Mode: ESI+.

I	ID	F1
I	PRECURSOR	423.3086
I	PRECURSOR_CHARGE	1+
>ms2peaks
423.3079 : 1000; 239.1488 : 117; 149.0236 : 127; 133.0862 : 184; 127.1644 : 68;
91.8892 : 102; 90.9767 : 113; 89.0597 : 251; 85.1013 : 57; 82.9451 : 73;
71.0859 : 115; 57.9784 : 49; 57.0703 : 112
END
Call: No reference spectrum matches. Formula: undetermined. By mass alone: 133.0862 C6H13O3+, 89.0597 C4H9O2+, 85.1013 C6H13+, 71.0859 C5H11+, 57.0703 C4H9+. Possible markers: 133.0862 (polyethylene glycol unit), 89.0597 (polyethylene glycol unit). Observed at 6.8 min.

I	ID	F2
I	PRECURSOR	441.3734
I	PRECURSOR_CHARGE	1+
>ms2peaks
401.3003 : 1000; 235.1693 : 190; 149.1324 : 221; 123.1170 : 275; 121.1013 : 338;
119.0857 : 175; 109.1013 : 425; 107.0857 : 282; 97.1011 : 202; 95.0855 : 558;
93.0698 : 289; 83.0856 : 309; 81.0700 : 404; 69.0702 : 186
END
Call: C30H49O2+; most likely C30H48O2 as [M+H]+. No structure assigned. Confidence 0.83. Observed at 7.0 min.
Annotated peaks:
  69.0702 C5H9+
  81.0700 C6H9+
  83.0856 C6H11+
  93.0698 C7H9+
  95.0855 C7H11+
  97.1011 C7H13+
  107.0857 C8H11+
  109.1013 C8H13+
  119.0857 C9H11+
  121.1013 C9H13+
  123.1170 C9H15+
  149.1324 C11H17+
  235.1693 C15H23O2+

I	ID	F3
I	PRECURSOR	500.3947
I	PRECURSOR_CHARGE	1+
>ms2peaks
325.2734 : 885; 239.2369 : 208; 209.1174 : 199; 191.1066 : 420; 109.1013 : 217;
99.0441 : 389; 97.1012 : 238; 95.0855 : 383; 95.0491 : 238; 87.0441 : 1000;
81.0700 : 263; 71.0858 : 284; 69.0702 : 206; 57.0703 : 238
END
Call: C28H54NO6+; most likely C28H50O6 as [M+NH4]+. No structure assigned. Confidence 0.85. Observed at 7.0 min.
Annotated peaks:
  57.0703 C4H9+
  69.0702 C5H9+
  71.0858 C5H11+
  81.0700 C6H9+
  87.0441 C4H7O2+
  95.0491 C6H7O+
  95.0855 C7H11+
  97.1012 C7H13+
  99.0441 C5H7O2+
  109.1013 C8H13+
  191.1066 C12H15O2+
  209.1174 C12H17O3+
  239.2369 C16H31O+
  325.2734 C20H37O3+

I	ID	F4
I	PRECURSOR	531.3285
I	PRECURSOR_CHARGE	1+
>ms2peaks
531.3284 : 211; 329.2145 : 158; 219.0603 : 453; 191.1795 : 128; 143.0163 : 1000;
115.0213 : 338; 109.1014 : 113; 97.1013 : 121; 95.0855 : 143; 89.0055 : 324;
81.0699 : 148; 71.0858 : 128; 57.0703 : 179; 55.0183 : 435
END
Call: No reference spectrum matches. Formula: undetermined. By mass alone: 109.1014 C8H13+, 97.1013 C7H13+, 95.0855 C7H11+, 81.0699 C6H9+, 71.0858 C5H11+, 57.0703 C4H9+, 55.0183 C3H3O+. Observed at 7.0 min.

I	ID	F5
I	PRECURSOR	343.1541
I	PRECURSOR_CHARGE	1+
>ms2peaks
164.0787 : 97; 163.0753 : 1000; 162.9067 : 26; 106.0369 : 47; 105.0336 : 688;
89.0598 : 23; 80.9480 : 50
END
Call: Tentatively Di(propylene glycol) dibenzoate, CC(COCC(C)OC(=O)c1ccccc1)OC(=O)c1ccccc1 (C20H22O5, [M+H]+). Confidence 0.61. Observed at 6.9 min.
Annotated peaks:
  105.0336 C7H5O+
  163.0753 C10H11O2+
Candidates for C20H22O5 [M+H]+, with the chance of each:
  Di(propylene glycol) dibenzoate, CC(COCC(C)OC(=O)c1ccccc1)OC(=O)c1ccccc1: 61%
  2-(2-benzoyloxypropoxy)propyl benzoate, CC(COC(=O)c1ccccc1)OCC(C)OC(=O)c1ccccc1: 11%
  3-(3-benzoyloxypropoxy)propyl benzoate, O=C(OCCCOCCCOC(=O)c1ccccc1)c1ccccc1: 10%
  2-(1-benzoyloxypropan-2-yloxy)propyl benzoate, CC(COC(=O)c1ccccc1)OC(C)COC(=O)c1ccccc1: 9%
  other: 9%

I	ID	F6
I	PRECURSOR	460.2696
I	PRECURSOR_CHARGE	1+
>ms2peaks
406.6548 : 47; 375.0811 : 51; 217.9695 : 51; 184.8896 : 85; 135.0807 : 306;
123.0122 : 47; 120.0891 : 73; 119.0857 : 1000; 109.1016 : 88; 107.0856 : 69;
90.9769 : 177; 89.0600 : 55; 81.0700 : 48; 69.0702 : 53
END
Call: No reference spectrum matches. Ranked ion formulas (unconfirmed): C26H38NO6+, score 0.41. By mass alone: 135.0807 C9H11O+, 119.0857 C9H11+, 109.1016 C8H13+, 107.0856 C8H11+, 89.0600 C4H9O2+, 69.0702 C5H9+. Observed at 6.8 min.

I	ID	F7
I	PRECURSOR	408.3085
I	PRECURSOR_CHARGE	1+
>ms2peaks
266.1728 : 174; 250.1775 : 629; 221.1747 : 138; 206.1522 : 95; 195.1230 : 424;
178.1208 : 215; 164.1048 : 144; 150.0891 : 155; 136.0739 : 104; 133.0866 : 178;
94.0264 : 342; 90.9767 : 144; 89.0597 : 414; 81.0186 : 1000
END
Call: Tentative composition C22H43NNaO4+. Confidence 0.59. Observed at 6.9 min.
Annotated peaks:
  81.0186 CH5O4+
  94.0264 C3H5NNaO+
  136.0739 C6H11NNaO+
  150.0891 C7H13NNaO+
  164.1048 C8H15NNaO+
  178.1208 C9H17NNaO+
  206.1522 C11H21NNaO+
  221.1747 C11H25O4+
  250.1775 C13H25NNaO2+
  266.1728 C13H25NNaO3+

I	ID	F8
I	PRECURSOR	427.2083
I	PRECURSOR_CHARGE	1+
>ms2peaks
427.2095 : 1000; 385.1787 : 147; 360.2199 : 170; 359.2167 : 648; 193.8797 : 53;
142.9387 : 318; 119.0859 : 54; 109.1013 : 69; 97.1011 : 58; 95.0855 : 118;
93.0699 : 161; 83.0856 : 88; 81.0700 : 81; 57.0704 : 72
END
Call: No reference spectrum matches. Formula: undetermined. By mass alone: 119.0859 C9H11+, 109.1013 C8H13+, 97.1011 C7H13+, 95.0855 C7H11+, 93.0699 C7H9+, 83.0856 C6H11+, 81.0700 C6H9+, 57.0704 C4H9+. Observed at 7.0 min.

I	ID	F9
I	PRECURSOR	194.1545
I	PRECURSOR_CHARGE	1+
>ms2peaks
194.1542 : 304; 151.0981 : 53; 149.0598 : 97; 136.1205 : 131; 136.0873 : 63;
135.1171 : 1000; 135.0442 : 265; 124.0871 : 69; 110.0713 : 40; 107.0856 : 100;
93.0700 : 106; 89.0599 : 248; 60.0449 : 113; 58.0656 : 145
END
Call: C12H20NO+; most likely C12H19NO as [M+H]+. No structure assigned. Confidence 0.80. Observed at 6.9 min.
Annotated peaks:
  58.0656 C3H8N+
  60.0449 C2H6NO+
  93.0700 C7H9+
  107.0856 C8H11+ loss of C4H9NO
  135.1171 C10H15+ loss of C2H5NO
  194.1542 C12H20NO+ (precursor)
Candidates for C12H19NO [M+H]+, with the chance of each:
  N-(1-adamantyl)acetamide, CC(=O)NC12CC3CC(CC(C3)C1)C2: 6%
  N-(4,7,7-trimethyl-3-bicyclo[4.1.0]hept-4-enyl)acetamide, CC(=O)NC1CC2C(C=C1C)C2(C)C: 4%
  other: 90%

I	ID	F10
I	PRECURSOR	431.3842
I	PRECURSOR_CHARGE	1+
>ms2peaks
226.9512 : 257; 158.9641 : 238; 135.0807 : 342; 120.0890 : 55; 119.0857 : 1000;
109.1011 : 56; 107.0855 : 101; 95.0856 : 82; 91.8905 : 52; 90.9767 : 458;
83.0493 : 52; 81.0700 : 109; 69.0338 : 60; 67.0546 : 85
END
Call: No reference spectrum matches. Formula: undetermined. By mass alone: 135.0807 C9H11O+, 119.0857 C9H11+, 109.1011 C8H13+, 107.0855 C8H11+, 95.0856 C7H11+, 83.0493 C5H7O+, 81.0700 C6H9+, 69.0338 C4H5O+, 67.0546 C5H7+. Observed at 6.9 min.

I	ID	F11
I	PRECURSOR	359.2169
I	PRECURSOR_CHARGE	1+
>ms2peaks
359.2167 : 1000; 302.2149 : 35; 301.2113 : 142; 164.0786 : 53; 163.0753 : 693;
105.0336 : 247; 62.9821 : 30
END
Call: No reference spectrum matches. Ranked ion formulas (unconfirmed): C17H31N2O6+, score 0.32. Observed at 6.9 min.

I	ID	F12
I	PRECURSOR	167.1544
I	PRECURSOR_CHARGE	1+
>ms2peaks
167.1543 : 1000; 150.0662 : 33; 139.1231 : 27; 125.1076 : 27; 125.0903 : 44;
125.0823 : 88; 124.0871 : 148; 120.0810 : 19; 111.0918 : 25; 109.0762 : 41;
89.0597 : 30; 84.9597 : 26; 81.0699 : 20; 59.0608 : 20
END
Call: Tentative composition C10H19N2+. The call may need more than this one scan. Observed at 6.9 min.

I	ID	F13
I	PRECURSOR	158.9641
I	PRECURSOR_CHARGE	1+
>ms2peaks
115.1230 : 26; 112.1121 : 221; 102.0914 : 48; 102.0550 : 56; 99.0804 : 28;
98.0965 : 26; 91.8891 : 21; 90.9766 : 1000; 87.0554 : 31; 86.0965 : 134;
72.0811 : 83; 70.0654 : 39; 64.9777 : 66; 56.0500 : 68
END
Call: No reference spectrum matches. Formula: undetermined. Observed at 7.0 min.

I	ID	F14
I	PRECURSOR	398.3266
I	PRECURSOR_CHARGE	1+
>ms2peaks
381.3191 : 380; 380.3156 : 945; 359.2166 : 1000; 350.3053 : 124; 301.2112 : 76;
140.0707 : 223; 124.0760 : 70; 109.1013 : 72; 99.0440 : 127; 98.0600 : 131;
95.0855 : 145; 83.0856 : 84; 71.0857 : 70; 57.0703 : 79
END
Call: The ion is C23H44NO4+. Confidence 0.99. Observed at 6.9 min.
Annotated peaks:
  57.0703 C4H9+
  71.0857 C5H11+
  83.0856 C6H11+
  95.0855 C7H11+
  98.0600 C5H8NO+
  99.0440 C5H7O2+
  109.1013 C8H13+
  124.0760 C7H10NO+
  140.0707 C7H10NO2+
  350.3053 C22H40NO2+ loss of CH4O2
  380.3156 C23H42NO3+ loss of H2O

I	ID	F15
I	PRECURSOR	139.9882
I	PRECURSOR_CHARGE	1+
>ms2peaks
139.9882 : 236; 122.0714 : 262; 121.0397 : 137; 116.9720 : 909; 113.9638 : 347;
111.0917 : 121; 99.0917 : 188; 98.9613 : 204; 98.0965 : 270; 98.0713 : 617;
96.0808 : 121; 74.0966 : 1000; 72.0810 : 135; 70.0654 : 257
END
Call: Reads as inorganic or metal-containing ion. A better scan would help confirm this. Confidence 0.78. Observed at 6.8 min.

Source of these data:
Organism or sample type: Homo sapiens
MS platform: Q Exactive
Preparation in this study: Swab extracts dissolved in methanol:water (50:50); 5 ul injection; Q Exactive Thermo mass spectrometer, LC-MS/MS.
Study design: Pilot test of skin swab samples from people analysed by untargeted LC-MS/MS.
Sample metadata: material: skin swab; method: Q Exactive, LC-MS/MS; extract: methanol:water (50:50)
Study: CMI Loreal pilot swab samples test
Repository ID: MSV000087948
